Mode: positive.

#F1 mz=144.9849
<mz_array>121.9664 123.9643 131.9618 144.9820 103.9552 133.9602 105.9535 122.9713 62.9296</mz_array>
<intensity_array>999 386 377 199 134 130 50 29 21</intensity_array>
Reads as inorganic or metal-containing ion. Estimated probability 0.80. Elutes at 1036 s.

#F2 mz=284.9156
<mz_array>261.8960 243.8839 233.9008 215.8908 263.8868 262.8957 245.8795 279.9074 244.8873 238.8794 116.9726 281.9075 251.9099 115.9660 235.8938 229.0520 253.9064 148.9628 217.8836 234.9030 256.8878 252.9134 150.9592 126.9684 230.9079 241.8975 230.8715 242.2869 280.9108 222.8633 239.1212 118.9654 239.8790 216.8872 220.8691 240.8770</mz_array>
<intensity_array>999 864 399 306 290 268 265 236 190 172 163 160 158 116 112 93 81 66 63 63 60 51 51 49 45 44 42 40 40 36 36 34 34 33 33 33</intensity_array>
Reads as inorganic or metal-containing ion. Estimated probability 0.80. Elutes at 1037 s.

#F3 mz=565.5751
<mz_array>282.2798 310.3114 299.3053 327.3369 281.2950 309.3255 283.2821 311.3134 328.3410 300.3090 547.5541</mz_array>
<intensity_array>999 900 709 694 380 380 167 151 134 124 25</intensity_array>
Likely N-[2-(hexadecanoylamino)ethyl]octadecanamide, CCCCCCCCCCCCCCCCCC(=O)NCCNC(=O)CCCCCCCCCCCCCCC or a close isomer (C36H72N2O2, [M+H]+). Likely class: Fatty Acyls. Estimated probability 0.73. Elutes at 1038 s.
Ranked candidates for C36H72N2O2 [M+H]+: N-[2-(hexadecanoylamino)ethyl]octadecanamide, CCCCCCCCCCCCCCCCCC(=O)NCCNC(=O)CCCCCCCCCCCCCCC 0.73; none of these 0.27
Peak assignments: 327.3369 C20H43N2O+; 310.3114 C20H40NO+; 309.3255 C20H41N2+; 299.3053 C18H39N2O+; 282.2798 C18H36NO+; 281.2950 C18H37N2+

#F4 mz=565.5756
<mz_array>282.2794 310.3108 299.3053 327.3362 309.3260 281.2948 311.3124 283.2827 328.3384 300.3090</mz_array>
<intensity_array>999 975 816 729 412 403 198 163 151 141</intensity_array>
Likely N-[2-(hexadecanoylamino)ethyl]octadecanamide, CCCCCCCCCCCCCCCCCC(=O)NCCNC(=O)CCCCCCCCCCCCCCC or a close isomer (C36H72N2O2, [M+H]+). Likely class: Fatty Acyls. Estimated probability 0.73. Elutes at 1039 s.
Ranked candidates for C36H72N2O2 [M+H]+: N-[2-(hexadecanoylamino)ethyl]octadecanamide, CCCCCCCCCCCCCCCCCC(=O)NCCNC(=O)CCCCCCCCCCCCCCC 0.73; none of these 0.27
Peak assignments: 327.3362 C20H43N2O+; 310.3108 C20H40NO+; 309.3260 C20H41N2+; 299.3053 C18H39N2O+; 282.2794 C18H36NO+; 281.2948 C18H37N2+

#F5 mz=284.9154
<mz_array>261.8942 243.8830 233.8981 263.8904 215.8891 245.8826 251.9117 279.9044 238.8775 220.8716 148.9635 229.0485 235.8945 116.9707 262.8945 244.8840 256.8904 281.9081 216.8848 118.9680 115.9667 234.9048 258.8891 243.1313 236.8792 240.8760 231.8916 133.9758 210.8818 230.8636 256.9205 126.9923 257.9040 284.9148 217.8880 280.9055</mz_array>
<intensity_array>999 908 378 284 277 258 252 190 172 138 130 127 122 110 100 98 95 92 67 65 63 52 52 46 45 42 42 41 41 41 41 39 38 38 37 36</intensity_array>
Reads as inorganic or metal-containing ion. Estimated probability 0.80. Elutes at 1039 s.

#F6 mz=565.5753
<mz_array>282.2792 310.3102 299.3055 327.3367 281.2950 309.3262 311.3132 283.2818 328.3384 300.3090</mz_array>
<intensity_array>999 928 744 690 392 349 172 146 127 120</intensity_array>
Likely N-[2-(hexadecanoylamino)ethyl]octadecanamide, CCCCCCCCCCCCCCCCCC(=O)NCCNC(=O)CCCCCCCCCCCCCCC or a close isomer (C36H72N2O2, [M+H]+). Likely class: Fatty Acyls. Estimated probability 0.73. Elutes at 1040 s.
Ranked candidates for C36H72N2O2 [M+H]+: N-[2-(hexadecanoylamino)ethyl]octadecanamide, CCCCCCCCCCCCCCCCCC(=O)NCCNC(=O)CCCCCCCCCCCCCCC 0.73; none of these 0.27
Peak assignments: 327.3367 C20H43N2O+; 310.3102 C20H40NO+; 309.3262 C20H41N2+; 299.3055 C18H39N2O+; 282.2792 C18H36NO+; 281.2950 C18H37N2+

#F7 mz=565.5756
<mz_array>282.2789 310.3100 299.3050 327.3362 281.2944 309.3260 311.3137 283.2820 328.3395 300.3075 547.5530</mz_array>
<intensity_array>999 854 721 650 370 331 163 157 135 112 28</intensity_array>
Likely N-[2-(hexadecanoylamino)ethyl]octadecanamide, CCCCCCCCCCCCCCCCCC(=O)NCCNC(=O)CCCCCCCCCCCCCCC or a close isomer (C36H72N2O2, [M+H]+). Likely class: Fatty Acyls. Estimated probability 0.73. Elutes at 1041 s.
Ranked candidates for C36H72N2O2 [M+H]+: N-[2-(hexadecanoylamino)ethyl]octadecanamide, CCCCCCCCCCCCCCCCCC(=O)NCCNC(=O)CCCCCCCCCCCCCCC 0.73; none of these 0.27
Peak assignments: 327.3362 C20H43N2O+; 310.3100 C20H40NO+; 309.3260 C20H41N2+; 299.3050 C18H39N2O+; 282.2789 C18H36NO+; 281.2944 C18H37N2+

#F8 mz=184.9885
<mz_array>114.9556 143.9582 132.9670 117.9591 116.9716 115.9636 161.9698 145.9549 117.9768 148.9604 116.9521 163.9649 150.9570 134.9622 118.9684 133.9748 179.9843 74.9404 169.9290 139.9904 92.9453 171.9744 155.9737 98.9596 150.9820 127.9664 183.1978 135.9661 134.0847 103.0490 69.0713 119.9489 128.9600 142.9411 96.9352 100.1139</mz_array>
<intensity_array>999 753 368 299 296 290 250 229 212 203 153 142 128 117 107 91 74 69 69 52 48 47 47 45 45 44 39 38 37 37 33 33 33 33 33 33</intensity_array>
Reads as inorganic or metal-containing ion. Estimated probability 0.80. Elutes at 1042 s.

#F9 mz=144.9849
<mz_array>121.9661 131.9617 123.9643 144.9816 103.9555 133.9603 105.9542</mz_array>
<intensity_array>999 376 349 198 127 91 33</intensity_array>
Reads as inorganic or metal-containing ion. Estimated probability 0.80. Elutes at 1042 s.

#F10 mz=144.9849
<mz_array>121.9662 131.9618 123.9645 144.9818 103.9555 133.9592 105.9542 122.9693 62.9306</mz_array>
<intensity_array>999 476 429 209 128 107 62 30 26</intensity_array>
Reads as inorganic or metal-containing ion. Estimated probability 0.80. Elutes at 1043 s.

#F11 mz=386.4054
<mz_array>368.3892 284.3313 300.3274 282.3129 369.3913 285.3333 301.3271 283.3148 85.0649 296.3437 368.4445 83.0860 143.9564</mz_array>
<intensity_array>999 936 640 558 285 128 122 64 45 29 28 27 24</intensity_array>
Ion formula probably C24H52NO2+. Estimated probability 0.60. Elutes at 1044 s.
Peak assignments: 368.3892 C24H50NO+ (H2O lost); 300.3274 C19H42NO+ (C5H10O lost); 284.3313 C19H42N+; 85.0649 C5H9O+

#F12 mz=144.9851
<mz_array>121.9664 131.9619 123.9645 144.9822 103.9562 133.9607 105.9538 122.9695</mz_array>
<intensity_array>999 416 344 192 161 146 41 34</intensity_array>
Reads as inorganic or metal-containing ion. Estimated probability 0.80. Elutes at 1044 s.

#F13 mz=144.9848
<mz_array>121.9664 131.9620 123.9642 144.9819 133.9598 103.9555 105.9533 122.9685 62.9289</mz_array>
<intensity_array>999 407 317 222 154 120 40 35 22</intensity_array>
Reads as inorganic or metal-containing ion. Estimated probability 0.80. Elutes at 1045 s.

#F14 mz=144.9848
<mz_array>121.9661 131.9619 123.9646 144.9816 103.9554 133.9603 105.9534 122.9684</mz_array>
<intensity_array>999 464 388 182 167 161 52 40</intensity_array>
Reads as inorganic or metal-containing ion. Estimated probability 0.80. Elutes at 1046 s.

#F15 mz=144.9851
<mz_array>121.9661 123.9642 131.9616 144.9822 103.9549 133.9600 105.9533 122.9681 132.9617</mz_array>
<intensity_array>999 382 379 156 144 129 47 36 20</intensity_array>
Reads as inorganic or metal-containing ion. Estimated probability 0.80. Elutes at 1047 s.

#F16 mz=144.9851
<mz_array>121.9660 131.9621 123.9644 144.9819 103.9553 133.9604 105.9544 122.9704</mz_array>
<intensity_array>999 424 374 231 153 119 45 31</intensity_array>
Reads as inorganic or metal-containing ion. Estimated probability 0.80. Elutes at 1048 s.

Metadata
Instrument: Maxis II HD Bruker q-TOF
Material: NIH natural products library plate 15
Method: filtering window 4 Da
Title: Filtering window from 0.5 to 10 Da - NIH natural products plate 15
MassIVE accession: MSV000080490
